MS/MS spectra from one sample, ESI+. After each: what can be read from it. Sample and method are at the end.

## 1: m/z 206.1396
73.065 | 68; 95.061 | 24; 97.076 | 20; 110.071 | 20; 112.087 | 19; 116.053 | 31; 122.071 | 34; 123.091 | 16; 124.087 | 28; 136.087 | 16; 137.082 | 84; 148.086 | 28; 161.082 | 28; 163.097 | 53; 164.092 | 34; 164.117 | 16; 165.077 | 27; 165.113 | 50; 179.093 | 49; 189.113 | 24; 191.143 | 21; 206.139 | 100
Ion formula probably C10H16N5+. Elutes at 11.8 min.
Assigned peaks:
206.139 C10H16N5+ precursor
189.113 C10H13N4+ loss of NH3
165.113 C8H13N4+ loss of C2H3N
163.097 C8H11N4+ loss of C2H5N
161.082 C8H9N4+ loss of C2H7N
148.086 C8H10N3+ loss of C2H6N2
137.082 C6H9N4+ loss of C4H7N
136.087 C7H10N3+ loss of C3H6N2
124.087 C6H10N3+ loss of C4H6N2
123.091 C7H11N2+ loss of C3H5N3
122.071 C6H8N3+ loss of C4H8N2
112.087 C5H10N3+ loss of C5H6N2
110.071 C5H8N3+ loss of C5H8N2
97.076 C5H9N2+ loss of C5H7N3
95.061 C5H7N2+ loss of C5H9N3

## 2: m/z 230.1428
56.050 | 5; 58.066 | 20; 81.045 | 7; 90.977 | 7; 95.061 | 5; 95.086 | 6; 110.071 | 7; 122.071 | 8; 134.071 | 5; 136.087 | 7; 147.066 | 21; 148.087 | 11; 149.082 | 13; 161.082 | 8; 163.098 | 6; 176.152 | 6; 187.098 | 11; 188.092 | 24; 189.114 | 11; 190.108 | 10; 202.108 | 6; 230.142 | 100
Fragments with one fitting formula: 110.071 C5H8N3+, 95.086 C7H11+, 95.061 C5H7N2+, 81.045 C4H5N2+, 58.066 C3H8N+, 56.050 C3H6N+. Formula: undetermined. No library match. Elutes at 11.8 min.

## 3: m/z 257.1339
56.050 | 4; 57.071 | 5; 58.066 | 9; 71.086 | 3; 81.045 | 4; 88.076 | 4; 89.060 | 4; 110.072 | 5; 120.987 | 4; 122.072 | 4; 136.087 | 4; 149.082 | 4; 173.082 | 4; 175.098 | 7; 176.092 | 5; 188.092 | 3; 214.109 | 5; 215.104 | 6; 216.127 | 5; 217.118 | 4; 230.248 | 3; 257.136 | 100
Fragments with one fitting formula: 89.060 C4H9O2+, 88.076 C4H10NO+, 81.045 C4H5N2+, 71.086 C5H11+, 58.066 C3H8N+, 57.071 C4H9+, 56.050 C3H6N+. Formula: undetermined. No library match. Elutes at 11.8 min.

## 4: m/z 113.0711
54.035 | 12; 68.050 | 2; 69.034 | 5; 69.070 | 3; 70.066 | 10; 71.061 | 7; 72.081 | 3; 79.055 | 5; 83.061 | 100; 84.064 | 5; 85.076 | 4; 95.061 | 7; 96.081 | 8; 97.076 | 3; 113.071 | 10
C5H9N2O+; most likely C5H8N2O as [M+H]+. No structure assigned. Elutes at 11.8 min.
Assigned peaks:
113.071 C5H9N2O+ precursor
95.061 C5H7N2+ loss of H2O
83.061 C4H7N2+ loss of CH2O
71.061 C3H7N2+ loss of C2H2O
70.066 C4H8N+ loss of HNCO
69.034 C4H5O+ loss of CH4N2
54.035 C3H4N+ loss of C2H5NO

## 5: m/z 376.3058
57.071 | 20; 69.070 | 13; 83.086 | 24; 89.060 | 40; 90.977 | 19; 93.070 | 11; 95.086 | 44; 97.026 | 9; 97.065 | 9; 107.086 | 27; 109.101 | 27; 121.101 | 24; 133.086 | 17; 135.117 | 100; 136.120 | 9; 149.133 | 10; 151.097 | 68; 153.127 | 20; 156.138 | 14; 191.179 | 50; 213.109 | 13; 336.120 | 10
C20H42NO5+; most likely C20H38O5 as [M+NH4]+. No structure assigned. Elutes at 11.9 min.
Assigned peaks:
191.179 C14H23+ loss of C6H19NO5
156.138 C9H18NO+
153.127 C10H17O+
151.097 C6H15O4+
149.133 C11H17+
135.117 C10H15+
121.101 C9H13+
109.101 C8H13+
107.086 C8H11+
97.065 C6H9O+
95.086 C7H11+
93.070 C7H9+
83.086 C6H11+
69.070 C5H9+
57.071 C4H9+

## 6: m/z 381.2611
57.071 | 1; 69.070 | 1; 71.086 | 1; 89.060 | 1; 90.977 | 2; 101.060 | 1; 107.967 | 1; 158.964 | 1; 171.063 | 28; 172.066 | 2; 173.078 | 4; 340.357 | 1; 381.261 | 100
Ion formula probably C20H38NaO5+. Elutes at 11.9 min.
Assigned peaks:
381.261 C20H38NaO5+ precursor
173.078 C6H14NaO4+
171.063 C6H12NaO4+

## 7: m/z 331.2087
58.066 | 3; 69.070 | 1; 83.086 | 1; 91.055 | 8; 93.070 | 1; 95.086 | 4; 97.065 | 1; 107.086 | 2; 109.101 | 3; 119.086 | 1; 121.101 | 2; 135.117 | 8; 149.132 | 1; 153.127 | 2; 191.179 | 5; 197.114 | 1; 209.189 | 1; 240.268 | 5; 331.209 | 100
Fragments with one fitting formula: 153.127 C10H17O+, 149.132 C11H17+, 135.117 C10H15+, 121.101 C9H13+, 119.086 C9H11+, 109.101 C8H13+, 107.086 C8H11+, 97.065 C6H9O+, 95.086 C7H11+, 93.070 C7H9+, 91.055 C7H7+, 83.086 C6H11+, 69.070 C5H9+, 58.066 C3H8N+. Formula: undetermined. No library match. Elutes at 11.9 min.

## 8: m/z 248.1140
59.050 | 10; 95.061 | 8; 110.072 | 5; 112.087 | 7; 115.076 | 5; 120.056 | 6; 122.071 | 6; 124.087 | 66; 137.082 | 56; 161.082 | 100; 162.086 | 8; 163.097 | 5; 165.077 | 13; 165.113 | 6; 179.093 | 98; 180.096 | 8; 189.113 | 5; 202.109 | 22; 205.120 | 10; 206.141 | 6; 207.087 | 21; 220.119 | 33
Ion formula probably C11H14N5O2+. Elutes at 11.9 min.
Assigned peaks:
220.119 C10H14N5O+ loss of CO
207.087 C9H11N4O2+ loss of C2H3N
202.109 C10H12N5+ loss of CH2O2
189.113 C10H13N4+ loss of CHNO2
179.093 C8H11N4O+ loss of C3H3NO
165.113 C8H13N4+ loss of C3HNO2
165.077 C7H9N4O+ loss of C4H5NO
163.097 C8H11N4+ loss of C3H3NO2
161.082 C8H9N4+ loss of C3H5NO2
137.082 C6H9N4+ loss of C5H5NO2
124.087 C6H10N3+ loss of C5H4N2O2
122.071 C6H8N3+ loss of C5H6N2O2
120.056 C6H6N3+ loss of C5H8N2O2
115.076 C6H11O2+ loss of C5H3N5
112.087 C5H10N3+ loss of C6H4N2O2
110.072 C5H8N3+ loss of C6H6N2O2
95.061 C5H7N2+ loss of C6H7N3O2
59.050 C3H7O+ loss of C8H7N5O

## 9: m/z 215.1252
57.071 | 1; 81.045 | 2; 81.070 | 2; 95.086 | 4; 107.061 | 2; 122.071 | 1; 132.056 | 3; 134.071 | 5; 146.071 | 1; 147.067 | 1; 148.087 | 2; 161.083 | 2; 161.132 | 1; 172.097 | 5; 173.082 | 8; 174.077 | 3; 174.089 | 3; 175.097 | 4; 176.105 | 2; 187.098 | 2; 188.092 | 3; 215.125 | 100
Fragments with one fitting formula: 172.097 C8H14NO3+, 148.087 C8H10N3+, 134.071 C7H8N3+, 122.071 C6H8N3+, 107.061 C6H7N2+, 81.045 C4H5N2+, 57.071 C4H9+. Formula: undetermined. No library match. Elutes at 11.9 min.

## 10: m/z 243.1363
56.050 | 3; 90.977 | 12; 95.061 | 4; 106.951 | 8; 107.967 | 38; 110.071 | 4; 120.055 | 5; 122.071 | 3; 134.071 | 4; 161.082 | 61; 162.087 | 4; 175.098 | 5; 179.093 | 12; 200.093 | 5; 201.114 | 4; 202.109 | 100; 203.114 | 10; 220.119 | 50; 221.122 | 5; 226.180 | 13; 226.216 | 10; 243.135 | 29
Ion formula probably C12H15N6+. Another ion of the same compound would help confirm this. Elutes at 11.9 min.
Assigned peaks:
243.135 C12H15N6+ precursor
202.109 C10H12N5+ loss of C2H3N
201.114 C11H13N4+ loss of CH2N2
200.093 C10H10N5+ loss of C2H5N
175.098 C9H11N4+ loss of C3H4N2
161.082 C8H9N4+ loss of C4H6N2
120.055 C6H6N3+ loss of C6H9N3

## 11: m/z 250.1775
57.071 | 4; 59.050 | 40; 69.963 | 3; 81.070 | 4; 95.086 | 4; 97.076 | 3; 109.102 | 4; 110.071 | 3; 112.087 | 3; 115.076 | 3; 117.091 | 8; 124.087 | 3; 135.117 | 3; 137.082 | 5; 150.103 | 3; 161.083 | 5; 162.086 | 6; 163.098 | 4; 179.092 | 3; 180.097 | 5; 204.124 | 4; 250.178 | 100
Fragments with one fitting formula: 117.091 C6H13O2+, 115.076 C6H11O2+, 109.102 C8H13+, 95.086 C7H11+, 81.070 C6H9+, 59.050 C3H7O+, 57.071 C4H9+. Formula: undetermined. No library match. Elutes at 11.9 min.

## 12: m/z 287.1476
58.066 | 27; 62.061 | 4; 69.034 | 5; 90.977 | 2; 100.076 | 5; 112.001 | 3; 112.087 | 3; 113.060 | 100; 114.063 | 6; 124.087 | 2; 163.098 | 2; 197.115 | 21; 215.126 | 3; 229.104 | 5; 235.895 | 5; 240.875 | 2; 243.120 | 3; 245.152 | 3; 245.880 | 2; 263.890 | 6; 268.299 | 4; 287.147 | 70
Fragments with one fitting formula: 113.060 C6H9O2+, 100.076 C5H10NO+, 69.034 C4H5O+, 58.066 C3H8N+. Formula: undetermined. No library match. Elutes at 11.9 min.

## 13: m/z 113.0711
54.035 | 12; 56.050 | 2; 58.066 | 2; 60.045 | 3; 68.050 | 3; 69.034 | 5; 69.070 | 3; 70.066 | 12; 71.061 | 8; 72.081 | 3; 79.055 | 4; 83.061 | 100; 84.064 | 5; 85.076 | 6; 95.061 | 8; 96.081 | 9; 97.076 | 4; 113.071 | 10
C5H9N2O+; most likely C5H8N2O as [M+H]+. No structure assigned. Elutes at 11.9 min.
Assigned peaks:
113.071 C5H9N2O+ precursor
95.061 C5H7N2+ loss of H2O
85.076 C4H9N2+ loss of CO
83.061 C4H7N2+ loss of CH2O
71.061 C3H7N2+ loss of C2H2O
70.066 C4H8N+ loss of HNCO
69.034 C4H5O+ loss of CH4N2
54.035 C3H4N+ loss of C2H5NO

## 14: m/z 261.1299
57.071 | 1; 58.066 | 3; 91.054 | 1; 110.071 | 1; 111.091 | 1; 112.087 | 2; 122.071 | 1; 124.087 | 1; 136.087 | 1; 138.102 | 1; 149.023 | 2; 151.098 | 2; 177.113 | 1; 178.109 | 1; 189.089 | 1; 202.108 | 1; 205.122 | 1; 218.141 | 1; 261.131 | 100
Fragments with one fitting formula: 91.054 C7H7+, 58.066 C3H8N+, 57.071 C4H9+. Formula: undetermined. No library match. Elutes at 11.9 min.

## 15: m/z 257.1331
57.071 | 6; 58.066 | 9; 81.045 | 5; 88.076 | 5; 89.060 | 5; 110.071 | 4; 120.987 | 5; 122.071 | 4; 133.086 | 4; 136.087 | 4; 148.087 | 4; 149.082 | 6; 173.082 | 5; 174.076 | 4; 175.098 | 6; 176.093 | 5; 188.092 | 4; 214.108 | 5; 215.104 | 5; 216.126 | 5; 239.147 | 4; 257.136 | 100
Fragments with one fitting formula: 89.060 C4H9O2+, 88.076 C4H10NO+, 81.045 C4H5N2+, 58.066 C3H8N+, 57.071 C4H9+. Formula: undetermined. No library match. Elutes at 11.9 min.

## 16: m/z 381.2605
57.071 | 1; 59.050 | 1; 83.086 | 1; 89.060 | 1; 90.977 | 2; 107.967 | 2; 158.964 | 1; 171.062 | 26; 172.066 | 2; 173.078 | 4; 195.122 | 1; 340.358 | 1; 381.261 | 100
Ion formula probably C20H38NaO5+. Elutes at 12.0 min.
Assigned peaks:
381.261 C20H38NaO5+ precursor
173.078 C6H14NaO4+
171.062 C6H12NaO4+

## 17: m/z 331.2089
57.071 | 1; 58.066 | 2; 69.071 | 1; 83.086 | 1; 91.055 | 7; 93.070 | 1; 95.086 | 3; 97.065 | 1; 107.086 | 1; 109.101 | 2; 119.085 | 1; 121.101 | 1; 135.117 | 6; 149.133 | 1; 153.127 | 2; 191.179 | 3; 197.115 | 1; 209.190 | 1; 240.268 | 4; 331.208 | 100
Fragments with one fitting formula: 149.133 C11H17+, 135.117 C10H15+, 121.101 C9H13+, 119.085 C9H11+, 109.101 C8H13+, 107.086 C8H11+, 97.065 C6H9O+, 95.086 C7H11+, 93.070 C7H9+, 91.055 C7H7+, 83.086 C6H11+, 69.071 C5H9+, 58.066 C3H8N+, 57.071 C4H9+. Formula: undetermined. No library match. Elutes at 12.0 min.

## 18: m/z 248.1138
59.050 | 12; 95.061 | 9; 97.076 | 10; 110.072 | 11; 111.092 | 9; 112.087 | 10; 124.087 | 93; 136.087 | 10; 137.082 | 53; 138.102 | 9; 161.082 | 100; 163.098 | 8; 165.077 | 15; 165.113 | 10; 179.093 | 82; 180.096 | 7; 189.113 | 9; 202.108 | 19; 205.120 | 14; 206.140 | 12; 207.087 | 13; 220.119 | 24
Ion formula probably C11H14N5O2+. Elutes at 12.0 min.
Assigned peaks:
220.119 C10H14N5O+ loss of CO
207.087 C9H11N4O2+ loss of C2H3N
202.108 C10H12N5+ loss of CH2O2
189.113 C10H13N4+ loss of CHNO2
179.093 C8H11N4O+ loss of C3H3NO
165.113 C8H13N4+ loss of C3HNO2
165.077 C7H9N4O+ loss of C4H5NO
163.098 C8H11N4+ loss of C3H3NO2
161.082 C8H9N4+ loss of C3H5NO2
138.102 C7H12N3+ loss of C4H2N2O2
137.082 C6H9N4+ loss of C5H5NO2
136.087 C7H10N3+ loss of C4H4N2O2
124.087 C6H10N3+ loss of C5H4N2O2
112.087 C5H10N3+ loss of C6H4N2O2
111.092 C6H11N2+ loss of C5H3N3O2
110.072 C5H8N3+ loss of C6H6N2O2
97.076 C5H9N2+ loss of C6H5N3O2
95.061 C5H7N2+ loss of C6H7N3O2
59.050 C3H7O+ loss of C8H7N5O

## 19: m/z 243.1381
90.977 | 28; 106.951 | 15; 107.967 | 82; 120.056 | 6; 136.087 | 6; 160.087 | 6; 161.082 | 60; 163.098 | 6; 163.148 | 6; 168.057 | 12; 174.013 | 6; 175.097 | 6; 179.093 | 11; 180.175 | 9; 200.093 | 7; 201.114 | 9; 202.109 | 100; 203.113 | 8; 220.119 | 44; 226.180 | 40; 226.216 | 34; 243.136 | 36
Fragments with one fitting formula: 163.148 C12H19+, 136.087 C7H10N3+. Formula: undetermined. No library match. Elutes at 12.0 min.

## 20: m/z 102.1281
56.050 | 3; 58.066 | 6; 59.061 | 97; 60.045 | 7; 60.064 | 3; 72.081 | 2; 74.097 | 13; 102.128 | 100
Composition C6H16N+; not identified further. Elutes at 12.0 min.

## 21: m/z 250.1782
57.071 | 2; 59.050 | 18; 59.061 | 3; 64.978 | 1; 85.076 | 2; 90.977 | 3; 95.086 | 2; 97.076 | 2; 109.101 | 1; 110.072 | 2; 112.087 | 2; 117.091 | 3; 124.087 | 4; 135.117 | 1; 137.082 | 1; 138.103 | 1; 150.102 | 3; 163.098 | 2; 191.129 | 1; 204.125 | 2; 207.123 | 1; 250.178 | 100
Fragments with one fitting formula: 163.098 C8H11N4+, 117.091 C6H13O2+, 109.101 C8H13+, 95.086 C7H11+, 85.076 C4H9N2+, 59.061 C2H7N2+, 59.050 C3H7O+, 57.071 C4H9+. Formula: undetermined. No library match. Elutes at 12.0 min.

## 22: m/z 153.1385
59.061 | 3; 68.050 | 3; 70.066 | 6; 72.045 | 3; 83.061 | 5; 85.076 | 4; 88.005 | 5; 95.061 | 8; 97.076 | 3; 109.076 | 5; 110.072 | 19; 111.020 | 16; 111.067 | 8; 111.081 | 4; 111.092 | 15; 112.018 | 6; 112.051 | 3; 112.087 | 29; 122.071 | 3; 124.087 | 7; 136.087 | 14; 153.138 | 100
Composition C9H17N2+; not identified further. A better scan would help confirm this. Elutes at 12.0 min.

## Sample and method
Mass spectrometer: Q Exactive
Study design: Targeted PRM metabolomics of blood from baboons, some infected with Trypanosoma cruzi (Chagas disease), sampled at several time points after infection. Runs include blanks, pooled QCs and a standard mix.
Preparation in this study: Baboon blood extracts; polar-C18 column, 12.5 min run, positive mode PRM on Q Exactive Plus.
Run type: standard
Method: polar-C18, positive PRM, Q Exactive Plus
Title: Massive UTEP BB Pos PRM 04192019
